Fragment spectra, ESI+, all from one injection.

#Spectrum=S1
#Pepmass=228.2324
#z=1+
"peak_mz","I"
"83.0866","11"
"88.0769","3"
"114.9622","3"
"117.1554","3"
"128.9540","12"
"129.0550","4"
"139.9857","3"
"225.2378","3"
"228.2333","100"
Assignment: Low-mass fragments fit 83.0866 C6H11+. Elutes at 29.8 min.

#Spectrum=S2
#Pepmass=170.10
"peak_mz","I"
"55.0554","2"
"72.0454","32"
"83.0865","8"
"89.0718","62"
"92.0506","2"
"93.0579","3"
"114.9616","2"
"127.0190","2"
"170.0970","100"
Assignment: Low-mass fragments fit 83.0865 C6H11+. Elutes at 29.6 min.

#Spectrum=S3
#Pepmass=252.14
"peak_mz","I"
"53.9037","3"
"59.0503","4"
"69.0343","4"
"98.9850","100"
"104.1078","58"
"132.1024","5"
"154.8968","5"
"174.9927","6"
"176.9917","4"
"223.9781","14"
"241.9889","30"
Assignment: Low-mass fragments fit 132.1024 C6H14NO2+, 104.1078 C5H14NO+. Often a marker: 104.1078 (choline); isomers are possible. Elutes at 30.2 min.

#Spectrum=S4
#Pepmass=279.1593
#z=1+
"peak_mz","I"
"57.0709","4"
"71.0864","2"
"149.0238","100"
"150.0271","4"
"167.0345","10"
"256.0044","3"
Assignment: Unknown. Elutes at 29.7 min.

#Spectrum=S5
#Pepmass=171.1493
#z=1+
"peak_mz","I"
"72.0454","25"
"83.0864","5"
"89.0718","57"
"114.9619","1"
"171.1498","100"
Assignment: Low-mass fragments fit 89.0718 C3H9N2O+, 83.0864 C6H11+, 72.0454 C3H6NO+. Elutes at 29.9 min.

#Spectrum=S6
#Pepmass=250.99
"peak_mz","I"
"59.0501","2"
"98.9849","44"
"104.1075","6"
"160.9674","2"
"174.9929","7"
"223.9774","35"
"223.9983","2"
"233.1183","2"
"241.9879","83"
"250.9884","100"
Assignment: Reads as inorganic or metal-containing ion. (p = 0.80). Elutes at 29.7 min.

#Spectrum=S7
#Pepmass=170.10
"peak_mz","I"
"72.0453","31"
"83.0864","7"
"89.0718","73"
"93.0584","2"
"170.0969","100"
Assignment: Low-mass fragments fit 83.0864 C6H11+. Elutes at 30.0 min.

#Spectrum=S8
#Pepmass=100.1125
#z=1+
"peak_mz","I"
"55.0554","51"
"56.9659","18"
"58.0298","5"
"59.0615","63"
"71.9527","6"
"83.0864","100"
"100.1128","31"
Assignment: Low-mass fragments fit 83.0864 C6H11+. Elutes at 29.9 min.

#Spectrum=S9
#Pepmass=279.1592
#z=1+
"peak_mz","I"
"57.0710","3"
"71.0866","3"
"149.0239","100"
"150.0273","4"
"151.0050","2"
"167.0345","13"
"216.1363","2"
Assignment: Unknown. Elutes at 30.1 min.

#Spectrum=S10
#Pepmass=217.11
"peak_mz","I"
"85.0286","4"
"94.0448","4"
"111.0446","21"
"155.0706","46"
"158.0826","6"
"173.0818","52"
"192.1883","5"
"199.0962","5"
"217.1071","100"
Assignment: Unassigned. Elutes at 30.0 min.

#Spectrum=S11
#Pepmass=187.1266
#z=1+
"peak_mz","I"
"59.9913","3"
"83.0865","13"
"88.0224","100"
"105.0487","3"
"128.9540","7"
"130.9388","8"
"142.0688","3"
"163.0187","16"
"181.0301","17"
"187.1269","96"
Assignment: Low-mass fragments fit 83.0865 C6H11+. Elutes at 29.8 min.

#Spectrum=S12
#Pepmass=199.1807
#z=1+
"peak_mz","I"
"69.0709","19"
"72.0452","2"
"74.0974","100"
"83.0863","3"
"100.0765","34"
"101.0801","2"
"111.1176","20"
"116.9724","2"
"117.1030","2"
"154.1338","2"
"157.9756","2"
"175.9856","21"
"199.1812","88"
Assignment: Low-mass fragments fit 111.1176 C8H15+, 100.0765 C5H10NO+, 74.0974 C4H12N+. Elutes at 29.8 min.

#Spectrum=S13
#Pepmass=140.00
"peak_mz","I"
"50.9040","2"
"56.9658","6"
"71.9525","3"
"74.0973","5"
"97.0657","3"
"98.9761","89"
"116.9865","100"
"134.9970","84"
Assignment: Reads as inorganic or metal-containing ion. (p = 0.80). Elutes at 29.7 min.

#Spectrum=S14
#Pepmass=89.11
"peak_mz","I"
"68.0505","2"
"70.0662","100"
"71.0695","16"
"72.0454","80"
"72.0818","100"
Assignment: Low-mass fragments fit 72.0818 C4H10N+. Elutes at 29.8 min.

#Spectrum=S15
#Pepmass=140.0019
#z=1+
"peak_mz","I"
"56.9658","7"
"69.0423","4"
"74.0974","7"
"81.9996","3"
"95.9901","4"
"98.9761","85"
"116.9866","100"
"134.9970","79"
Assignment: Reads as inorganic or metal-containing ion. (p = 0.80). Elutes at 29.9 min.

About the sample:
Sample origin: Burkholderia_sp
MS platform: Q Exactive
Preparation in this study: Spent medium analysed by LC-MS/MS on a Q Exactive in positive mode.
Method: Q Exactive, positive mode, LC-MS/MS
Treatment: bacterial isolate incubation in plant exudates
Material: spent medium
Strain: URHA0054
Data set: Avena isolates exudates uptake
Tags: Avena, isolates, exudates, uptake
Accession: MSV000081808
